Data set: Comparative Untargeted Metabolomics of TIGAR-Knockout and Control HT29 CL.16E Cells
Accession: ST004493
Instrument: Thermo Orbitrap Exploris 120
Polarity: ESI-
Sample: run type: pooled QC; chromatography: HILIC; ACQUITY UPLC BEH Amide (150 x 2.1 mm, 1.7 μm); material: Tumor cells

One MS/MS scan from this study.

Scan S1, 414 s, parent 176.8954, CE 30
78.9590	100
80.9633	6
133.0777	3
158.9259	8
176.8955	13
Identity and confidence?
Reads as inorganic or metal-containing ion. A better scan would help confirm this. Confidence 0.78. The spectrum may be mixed.
